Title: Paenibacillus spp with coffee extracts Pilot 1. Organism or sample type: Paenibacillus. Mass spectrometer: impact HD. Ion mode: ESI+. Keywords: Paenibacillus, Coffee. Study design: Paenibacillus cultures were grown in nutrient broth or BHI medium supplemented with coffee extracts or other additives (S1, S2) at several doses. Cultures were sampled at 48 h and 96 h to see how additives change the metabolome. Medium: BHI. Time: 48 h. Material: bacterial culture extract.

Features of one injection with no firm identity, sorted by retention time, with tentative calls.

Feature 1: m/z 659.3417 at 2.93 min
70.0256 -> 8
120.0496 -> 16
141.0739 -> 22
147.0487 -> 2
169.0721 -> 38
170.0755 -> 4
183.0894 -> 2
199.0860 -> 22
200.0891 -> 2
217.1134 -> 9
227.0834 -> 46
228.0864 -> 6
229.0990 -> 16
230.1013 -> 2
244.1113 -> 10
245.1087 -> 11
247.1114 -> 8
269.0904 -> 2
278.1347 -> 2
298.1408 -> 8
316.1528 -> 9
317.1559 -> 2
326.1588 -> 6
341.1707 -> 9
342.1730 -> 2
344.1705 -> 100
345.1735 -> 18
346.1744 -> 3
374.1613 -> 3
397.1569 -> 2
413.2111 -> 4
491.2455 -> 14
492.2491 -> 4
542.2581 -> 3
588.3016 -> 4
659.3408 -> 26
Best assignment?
Tentative composition C32H47N6O9+. The call may need more than this one scan. Confidence 0.77.
Structure candidates for C32H46N6O9 [M+H]+, most likely first: CC(N)C(=O)N1CCCC1C(=O)NC(Cc1ccccc1)C(=O)N1CCCC1C(=O)NC(CCC(=O)O)C(=O)NC(C(=O)O)C(C)C (in silico) (0.17) | something else (0.83)
Peaks: 169.0721: C6H9N4O2+ | 199.0860: C12H11N2O+ | 244.1113: C18H14N+ | 245.1087: C5H17N4O7+ | 247.1114: C18H15O+ | 298.1408: C13H20N3O5+ | 326.1588: C16H24NO6+ | 491.2455: C19H35N6O9+ | 659.3408: C32H47N6O9+ precursor

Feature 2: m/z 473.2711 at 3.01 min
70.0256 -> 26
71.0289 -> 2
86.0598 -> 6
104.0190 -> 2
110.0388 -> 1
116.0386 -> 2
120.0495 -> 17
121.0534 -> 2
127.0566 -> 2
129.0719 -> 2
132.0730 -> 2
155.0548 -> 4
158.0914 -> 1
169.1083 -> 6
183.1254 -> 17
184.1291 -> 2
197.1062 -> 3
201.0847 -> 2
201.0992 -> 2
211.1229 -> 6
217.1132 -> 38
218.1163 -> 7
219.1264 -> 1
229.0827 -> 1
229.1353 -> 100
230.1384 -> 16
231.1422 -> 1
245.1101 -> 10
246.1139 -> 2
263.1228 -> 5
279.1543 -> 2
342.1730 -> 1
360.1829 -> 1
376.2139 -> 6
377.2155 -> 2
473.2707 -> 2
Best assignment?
Fragments with one fitting formula: 169.1083 C7H13N4O+, 86.0598 C4H8NO+. No confident formula. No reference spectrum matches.

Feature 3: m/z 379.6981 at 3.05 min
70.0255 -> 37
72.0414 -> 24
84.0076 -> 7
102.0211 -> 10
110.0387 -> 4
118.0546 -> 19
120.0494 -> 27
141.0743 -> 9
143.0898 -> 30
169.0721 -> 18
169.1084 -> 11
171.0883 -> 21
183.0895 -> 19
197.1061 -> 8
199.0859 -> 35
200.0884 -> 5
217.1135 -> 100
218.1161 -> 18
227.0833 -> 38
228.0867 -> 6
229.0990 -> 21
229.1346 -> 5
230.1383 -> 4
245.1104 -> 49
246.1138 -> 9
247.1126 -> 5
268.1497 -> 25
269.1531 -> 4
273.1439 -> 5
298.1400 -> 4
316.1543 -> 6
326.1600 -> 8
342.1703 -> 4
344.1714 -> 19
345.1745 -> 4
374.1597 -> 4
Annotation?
Fragments with one fitting formula: 169.1084 C7H13N4O+, 84.0076 C3H2NO2+. No confident formula. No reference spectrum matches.

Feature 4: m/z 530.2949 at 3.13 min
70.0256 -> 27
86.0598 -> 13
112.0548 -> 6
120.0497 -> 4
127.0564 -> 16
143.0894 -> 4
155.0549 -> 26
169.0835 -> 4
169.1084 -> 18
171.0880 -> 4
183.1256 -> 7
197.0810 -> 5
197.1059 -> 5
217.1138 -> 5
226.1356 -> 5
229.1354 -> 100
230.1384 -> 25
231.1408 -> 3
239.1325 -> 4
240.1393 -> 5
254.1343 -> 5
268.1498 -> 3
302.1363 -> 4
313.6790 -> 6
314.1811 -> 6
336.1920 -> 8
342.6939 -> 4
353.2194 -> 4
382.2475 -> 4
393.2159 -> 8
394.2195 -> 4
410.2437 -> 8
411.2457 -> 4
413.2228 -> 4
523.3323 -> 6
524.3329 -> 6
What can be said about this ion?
Fragments with one fitting formula: 169.1084 C7H13N4O+, 86.0598 C4H8NO+. No confident formula. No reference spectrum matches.

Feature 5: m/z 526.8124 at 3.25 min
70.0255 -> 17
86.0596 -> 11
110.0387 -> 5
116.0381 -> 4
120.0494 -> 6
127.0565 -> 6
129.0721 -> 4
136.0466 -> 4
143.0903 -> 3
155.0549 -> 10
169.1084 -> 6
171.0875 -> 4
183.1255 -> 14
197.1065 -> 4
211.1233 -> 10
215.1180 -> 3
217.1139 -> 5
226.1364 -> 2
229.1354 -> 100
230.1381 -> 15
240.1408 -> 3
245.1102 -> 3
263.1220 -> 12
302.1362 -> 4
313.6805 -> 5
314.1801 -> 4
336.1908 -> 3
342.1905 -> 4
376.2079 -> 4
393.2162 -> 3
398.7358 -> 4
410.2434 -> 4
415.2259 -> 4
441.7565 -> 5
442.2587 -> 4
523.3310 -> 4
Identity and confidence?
Fragments with one fitting formula: 169.1084 C7H13N4O+, 86.0596 C4H8NO+. No confident formula. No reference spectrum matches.

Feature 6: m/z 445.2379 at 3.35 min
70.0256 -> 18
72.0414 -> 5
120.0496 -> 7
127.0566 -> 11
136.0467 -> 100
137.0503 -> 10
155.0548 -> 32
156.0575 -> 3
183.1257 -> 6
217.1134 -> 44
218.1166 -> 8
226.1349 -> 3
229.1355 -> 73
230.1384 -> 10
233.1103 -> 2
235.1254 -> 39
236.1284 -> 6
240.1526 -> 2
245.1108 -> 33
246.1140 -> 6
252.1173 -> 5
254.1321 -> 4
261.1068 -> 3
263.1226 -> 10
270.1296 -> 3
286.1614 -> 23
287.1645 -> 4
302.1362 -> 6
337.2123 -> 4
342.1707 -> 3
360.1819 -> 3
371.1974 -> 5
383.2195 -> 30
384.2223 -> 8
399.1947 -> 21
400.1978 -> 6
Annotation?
Probably not a sample metabolite as such: magnesium adduct ion, MgC17H38N2O8Na+. Confidence 0.53.

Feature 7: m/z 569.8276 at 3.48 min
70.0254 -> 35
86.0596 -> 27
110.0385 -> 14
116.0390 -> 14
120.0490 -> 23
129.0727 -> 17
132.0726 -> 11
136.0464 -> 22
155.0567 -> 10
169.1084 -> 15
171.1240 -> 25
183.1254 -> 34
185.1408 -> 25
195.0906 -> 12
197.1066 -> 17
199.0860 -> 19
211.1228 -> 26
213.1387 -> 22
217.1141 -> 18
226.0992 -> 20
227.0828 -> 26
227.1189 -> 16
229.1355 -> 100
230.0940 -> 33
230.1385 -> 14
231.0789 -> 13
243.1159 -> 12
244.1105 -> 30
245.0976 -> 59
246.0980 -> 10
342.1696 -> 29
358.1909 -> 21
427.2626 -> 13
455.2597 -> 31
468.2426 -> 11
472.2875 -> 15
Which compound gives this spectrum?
Fragments with one fitting formula: 171.1240 C7H15N4O+, 86.0596 C4H8NO+. No confident formula. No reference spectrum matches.

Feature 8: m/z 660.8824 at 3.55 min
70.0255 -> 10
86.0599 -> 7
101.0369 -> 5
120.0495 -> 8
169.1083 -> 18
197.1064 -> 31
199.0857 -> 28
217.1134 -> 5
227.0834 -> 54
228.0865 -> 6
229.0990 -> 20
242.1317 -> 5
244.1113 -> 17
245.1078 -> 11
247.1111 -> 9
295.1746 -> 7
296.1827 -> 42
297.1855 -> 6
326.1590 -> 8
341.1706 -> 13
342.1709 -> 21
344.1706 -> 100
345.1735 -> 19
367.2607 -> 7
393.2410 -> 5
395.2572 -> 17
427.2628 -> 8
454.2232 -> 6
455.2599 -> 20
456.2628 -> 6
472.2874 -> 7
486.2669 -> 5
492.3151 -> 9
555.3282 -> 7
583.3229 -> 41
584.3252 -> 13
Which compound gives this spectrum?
Fragments with one fitting formula: 169.1083 C7H13N4O+, 86.0599 C4H8NO+. No confident formula. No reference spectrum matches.

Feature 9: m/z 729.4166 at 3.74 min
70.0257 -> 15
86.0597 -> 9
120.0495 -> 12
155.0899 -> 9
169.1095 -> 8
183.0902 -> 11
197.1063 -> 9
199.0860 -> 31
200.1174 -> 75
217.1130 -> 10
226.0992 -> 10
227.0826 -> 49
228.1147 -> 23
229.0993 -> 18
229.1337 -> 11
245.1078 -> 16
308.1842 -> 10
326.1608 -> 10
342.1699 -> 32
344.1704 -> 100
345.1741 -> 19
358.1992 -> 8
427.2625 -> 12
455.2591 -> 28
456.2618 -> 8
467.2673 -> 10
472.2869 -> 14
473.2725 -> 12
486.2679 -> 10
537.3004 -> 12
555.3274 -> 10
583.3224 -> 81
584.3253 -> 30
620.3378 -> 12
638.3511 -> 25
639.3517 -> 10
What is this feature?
Losses from the precursor: C3H9NO2 to 638.3511. Fragments with one fitting formula: 86.0597 C4H8NO+. No confident formula. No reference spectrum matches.

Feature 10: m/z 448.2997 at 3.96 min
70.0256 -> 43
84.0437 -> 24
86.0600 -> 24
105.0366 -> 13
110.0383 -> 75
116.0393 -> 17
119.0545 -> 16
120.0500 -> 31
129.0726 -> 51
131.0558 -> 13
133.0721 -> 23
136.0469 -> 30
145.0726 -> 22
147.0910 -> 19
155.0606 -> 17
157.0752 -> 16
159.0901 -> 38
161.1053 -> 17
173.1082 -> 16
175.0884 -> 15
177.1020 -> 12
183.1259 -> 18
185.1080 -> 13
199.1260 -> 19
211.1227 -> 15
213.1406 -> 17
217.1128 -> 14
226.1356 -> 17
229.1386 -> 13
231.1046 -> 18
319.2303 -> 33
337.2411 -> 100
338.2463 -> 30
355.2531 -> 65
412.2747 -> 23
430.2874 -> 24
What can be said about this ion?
Losses from the precursor: H2O to 430.2874. Fragments with one fitting formula: 157.0752 C10H9N2+, 147.0910 C9H11N2+, 86.0600 C4H8NO+, 84.0437 C4H6NO+. Commonly read as 84.0437 (glutamate or glutamine fragment), though other structures fit. Candidate ion formulas, none certain: C25H42N3O2S+ (67% of fragment height). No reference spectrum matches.

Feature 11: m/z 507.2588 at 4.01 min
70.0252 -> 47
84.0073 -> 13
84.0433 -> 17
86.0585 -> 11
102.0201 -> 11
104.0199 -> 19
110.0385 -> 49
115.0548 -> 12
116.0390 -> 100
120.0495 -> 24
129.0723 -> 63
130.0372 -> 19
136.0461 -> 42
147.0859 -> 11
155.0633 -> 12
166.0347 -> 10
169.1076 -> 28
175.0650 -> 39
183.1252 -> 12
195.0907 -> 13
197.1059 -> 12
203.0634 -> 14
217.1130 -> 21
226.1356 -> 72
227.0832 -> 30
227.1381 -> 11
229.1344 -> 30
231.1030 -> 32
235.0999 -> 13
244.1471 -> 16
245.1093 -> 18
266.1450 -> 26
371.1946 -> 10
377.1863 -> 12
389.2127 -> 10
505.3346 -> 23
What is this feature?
Fragments with one fitting formula: 169.1076 C7H13N4O+, 115.0548 C9H7+, 84.0073 C3H2NO2+. No confident formula. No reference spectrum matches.

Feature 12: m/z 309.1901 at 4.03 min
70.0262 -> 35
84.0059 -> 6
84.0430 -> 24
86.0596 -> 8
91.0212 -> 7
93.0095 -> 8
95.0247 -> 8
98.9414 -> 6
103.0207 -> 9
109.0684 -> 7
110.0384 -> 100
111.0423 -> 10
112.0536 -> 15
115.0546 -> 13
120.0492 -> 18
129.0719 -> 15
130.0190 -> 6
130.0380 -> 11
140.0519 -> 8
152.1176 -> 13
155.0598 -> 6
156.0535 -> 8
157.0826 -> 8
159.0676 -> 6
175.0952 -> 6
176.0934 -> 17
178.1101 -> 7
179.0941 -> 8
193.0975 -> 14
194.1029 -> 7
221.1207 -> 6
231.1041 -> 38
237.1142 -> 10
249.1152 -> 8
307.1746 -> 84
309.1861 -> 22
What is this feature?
Fragments with one fitting formula: 152.1176 C8H14N3+, 86.0596 C4H8NO+. No confident formula. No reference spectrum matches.

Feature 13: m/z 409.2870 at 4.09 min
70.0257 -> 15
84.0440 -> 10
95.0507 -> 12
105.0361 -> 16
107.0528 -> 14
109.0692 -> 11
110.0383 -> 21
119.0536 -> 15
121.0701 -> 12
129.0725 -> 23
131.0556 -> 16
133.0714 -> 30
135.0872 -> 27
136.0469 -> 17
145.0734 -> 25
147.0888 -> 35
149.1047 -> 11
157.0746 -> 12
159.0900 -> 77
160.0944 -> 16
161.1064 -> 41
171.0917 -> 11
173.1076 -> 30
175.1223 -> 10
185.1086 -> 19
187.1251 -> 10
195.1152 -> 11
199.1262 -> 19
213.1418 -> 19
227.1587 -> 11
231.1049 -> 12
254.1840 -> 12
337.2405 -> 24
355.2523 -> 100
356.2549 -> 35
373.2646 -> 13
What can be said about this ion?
Losses from the precursor: 2 H2O to 373.2646. Fragments with one fitting formula: 173.1076 C11H13N2+, 171.0917 C11H11N2+, 84.0440 C4H6NO+. No confident formula. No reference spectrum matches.

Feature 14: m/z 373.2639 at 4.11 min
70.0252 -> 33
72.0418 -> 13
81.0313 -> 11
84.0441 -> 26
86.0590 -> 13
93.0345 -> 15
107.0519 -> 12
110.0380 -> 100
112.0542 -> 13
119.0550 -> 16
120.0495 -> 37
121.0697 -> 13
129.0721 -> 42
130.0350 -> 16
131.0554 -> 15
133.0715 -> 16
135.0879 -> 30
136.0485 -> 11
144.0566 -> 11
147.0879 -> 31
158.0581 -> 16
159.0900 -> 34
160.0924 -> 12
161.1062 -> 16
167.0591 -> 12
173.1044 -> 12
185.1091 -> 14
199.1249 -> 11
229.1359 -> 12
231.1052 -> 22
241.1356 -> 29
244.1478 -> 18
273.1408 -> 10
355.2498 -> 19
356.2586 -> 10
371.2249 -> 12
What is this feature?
Fragments with one fitting formula: 84.0441 C4H6NO+. Commonly read as 84.0441 (glutamate or glutamine fragment), though other structures fit. No confident formula. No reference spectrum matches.

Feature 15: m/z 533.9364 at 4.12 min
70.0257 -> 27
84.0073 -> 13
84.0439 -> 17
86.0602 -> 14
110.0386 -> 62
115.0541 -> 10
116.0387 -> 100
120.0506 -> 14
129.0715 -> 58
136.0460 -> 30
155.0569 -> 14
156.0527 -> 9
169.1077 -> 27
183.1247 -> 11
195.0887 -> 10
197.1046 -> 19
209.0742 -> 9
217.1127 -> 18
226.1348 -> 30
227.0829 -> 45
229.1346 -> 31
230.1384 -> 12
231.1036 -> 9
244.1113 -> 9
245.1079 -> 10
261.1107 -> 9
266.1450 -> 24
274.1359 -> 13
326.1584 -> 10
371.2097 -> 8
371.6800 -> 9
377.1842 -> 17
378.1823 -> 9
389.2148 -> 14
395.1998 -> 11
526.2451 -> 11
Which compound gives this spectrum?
Fragments with one fitting formula: 169.1077 C7H13N4O+, 115.0541 C9H7+, 86.0602 C4H8NO+, 84.0439 C4H6NO+, 84.0073 C3H2NO2+. Commonly read as 84.0439 (glutamate or glutamine fragment), though other structures fit. No confident formula. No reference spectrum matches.

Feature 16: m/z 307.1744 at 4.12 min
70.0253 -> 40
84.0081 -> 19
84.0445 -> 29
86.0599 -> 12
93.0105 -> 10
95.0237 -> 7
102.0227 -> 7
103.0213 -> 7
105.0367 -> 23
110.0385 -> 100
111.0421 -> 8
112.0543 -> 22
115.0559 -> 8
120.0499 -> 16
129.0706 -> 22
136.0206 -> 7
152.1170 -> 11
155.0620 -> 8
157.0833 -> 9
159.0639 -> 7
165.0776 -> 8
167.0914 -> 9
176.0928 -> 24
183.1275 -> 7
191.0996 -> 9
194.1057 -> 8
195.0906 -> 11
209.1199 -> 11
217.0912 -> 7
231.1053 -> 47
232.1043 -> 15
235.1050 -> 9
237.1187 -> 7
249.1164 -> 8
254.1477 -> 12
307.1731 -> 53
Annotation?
Fragments with one fitting formula: 95.0237 C4H3N2O+, 86.0599 C4H8NO+, 84.0445 C4H6NO+, 84.0081 C3H2NO2+. Commonly read as 84.0445 (glutamate or glutamine fragment), though other structures fit. No confident formula. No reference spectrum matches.
